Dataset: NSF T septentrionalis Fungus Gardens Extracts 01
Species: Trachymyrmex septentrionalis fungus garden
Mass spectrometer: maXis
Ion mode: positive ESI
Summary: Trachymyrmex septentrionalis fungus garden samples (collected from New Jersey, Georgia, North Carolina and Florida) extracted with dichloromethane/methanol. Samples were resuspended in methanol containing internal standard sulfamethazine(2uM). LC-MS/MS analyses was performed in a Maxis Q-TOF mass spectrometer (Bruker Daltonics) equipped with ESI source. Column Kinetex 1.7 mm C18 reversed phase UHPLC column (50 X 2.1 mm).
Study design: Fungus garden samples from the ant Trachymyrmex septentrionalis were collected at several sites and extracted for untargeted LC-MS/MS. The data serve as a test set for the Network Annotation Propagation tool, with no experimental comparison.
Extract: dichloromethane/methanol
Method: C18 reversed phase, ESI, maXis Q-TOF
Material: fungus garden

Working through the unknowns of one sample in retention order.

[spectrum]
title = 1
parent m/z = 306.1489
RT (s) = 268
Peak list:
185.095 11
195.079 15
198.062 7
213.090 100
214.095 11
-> Formula candidates: C20H20NO2+, score 0.50. Top candidate: [M+H]+ of C20H19NO2. Assuming C20H20NO2+: assigned ions: 213.090 C14H13O2+, 185.095 C13H13O+.

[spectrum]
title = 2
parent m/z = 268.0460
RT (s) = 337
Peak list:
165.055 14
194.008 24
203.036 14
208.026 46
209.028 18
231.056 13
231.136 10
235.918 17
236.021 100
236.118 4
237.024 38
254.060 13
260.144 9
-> Precursor loses CH4O to 236.021, C2H4O2 to 208.026.

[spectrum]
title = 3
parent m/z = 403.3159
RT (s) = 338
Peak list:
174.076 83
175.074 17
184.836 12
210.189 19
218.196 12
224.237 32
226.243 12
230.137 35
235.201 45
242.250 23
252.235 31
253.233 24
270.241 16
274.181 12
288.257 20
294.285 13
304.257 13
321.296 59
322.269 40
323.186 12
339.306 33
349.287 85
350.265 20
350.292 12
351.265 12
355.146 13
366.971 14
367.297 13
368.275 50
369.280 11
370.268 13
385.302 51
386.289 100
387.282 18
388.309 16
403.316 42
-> Ion formula probably C21H43N2O5+. A better scan would help confirm this.

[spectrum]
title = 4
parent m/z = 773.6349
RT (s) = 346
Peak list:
351.300 27 C21H39N2O2+
352.300 9
369.311 55 C21H41N2O3+
370.311 21 C25H40NO+
387.322 100 C21H43N2O4+
388.325 27
-> Ion formula probably C42H85N4O8+. Another ion of the same compound would help confirm this. Confidence 0.52.

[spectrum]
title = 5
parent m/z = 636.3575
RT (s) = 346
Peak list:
225.064 2 C11H10N2NaO2+
249.156 2
319.157 2
326.660 2
337.180 3 C22H25O3+
351.303 2
369.303 2
376.698 4
378.151 2
387.329 3
395.676 2
400.258 2
406.191 2 C13H29N5NaO8+
416.240 2
424.205 7
434.777 2
435.225 2
455.228 2 C23H35O9+
461.215 2 C23H34NaO8+
477.262 4
480.247 2 C27H34N3O5+
493.191 2 C20H30N4NaO9+
512.337 2
523.271 37 C23H40N4NaO8+
524.277 8
525.279 2
560.348 2
574.319 3 C27H45N5NaO7+ (loss of C2H6O2)
576.276 2
576.328 2
592.329 3 C27H47N5NaO8+ (loss of C2H4O)
609.939 2
610.430 2
618.347 4 C29H49N5NaO8+ (loss of H2O)
619.347 3
636.358 100 precursor
-> Ion C29H51N5NaO9+, likely [M+Na]+ of C29H51N5O9; structure open. Another ion of the same compound would help confirm this. Confidence 0.74.

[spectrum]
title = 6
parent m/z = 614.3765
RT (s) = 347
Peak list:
182.152 16
194.090 12
200.162 14
210.147 49 C10H18N4O+•
228.162 19 C15H20N2+•
229.159 6 C16H21O+
229.185 7
231.166 17
232.173 12
256.134 17 C16H18NO2+
257.128 15 C15H17N2O2+
262.159 7 C19H20N+
269.184 15 C12H23N5O2+•
270.194 6
279.169 36 C15H23N2O3+
280.173 10
297.178 40
320.213 8
323.173 6
338.205 13
348.190 41 C18H26N3O4+
353.184 7
356.220 9
366.200 100
367.208 9 C15H31N2O8+
368.210 8
374.224 11 C12H32N5O8+
383.239 7 C16H35N2O8+
384.214 49 C18H30N3O6+
401.242 12 C20H35NO7+•
402.232 8
407.235 9
419.259 6
437.275 8
455.288 11
465.273 8 C28H37N2O4+
-> [M+H]+ of C29H51N5O9; a weak lead is Stephensiolide B, CCCCCCCC(=O)NC1C(=O)NC(CO)C(=O)NC(CO)C(=O)NC(C(C)C)C(=O)NC(C(C)CC)C(=O)OC1C or something close to it. A better scan would help confirm this. Confidence 0.50.
Candidates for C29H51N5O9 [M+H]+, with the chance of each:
Stephensiolide B, CCCCCCCC(=O)NC1C(=O)NC(CO)C(=O)NC(CO)C(=O)NC(C(C)C)C(=O)NC(C(C)CC)C(=O)OC1C: 0.28
other: 0.72

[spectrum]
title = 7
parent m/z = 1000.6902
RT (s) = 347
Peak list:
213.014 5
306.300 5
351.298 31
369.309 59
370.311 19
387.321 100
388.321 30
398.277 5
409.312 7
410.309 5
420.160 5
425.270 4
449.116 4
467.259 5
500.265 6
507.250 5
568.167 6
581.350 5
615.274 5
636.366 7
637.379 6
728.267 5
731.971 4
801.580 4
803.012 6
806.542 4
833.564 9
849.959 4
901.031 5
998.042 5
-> Ion formula probably C60H96NaO10+. What was isolated is the M+1 isotope of that ion.

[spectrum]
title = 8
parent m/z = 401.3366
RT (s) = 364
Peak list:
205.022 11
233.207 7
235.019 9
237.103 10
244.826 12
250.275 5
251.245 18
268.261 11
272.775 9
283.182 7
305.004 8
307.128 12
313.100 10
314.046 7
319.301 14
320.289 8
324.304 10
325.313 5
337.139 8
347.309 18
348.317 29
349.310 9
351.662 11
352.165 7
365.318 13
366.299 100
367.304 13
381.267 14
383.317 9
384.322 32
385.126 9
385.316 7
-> Ion formula C22H45N2O4+; adduct and structure open. A better scan would help confirm this.
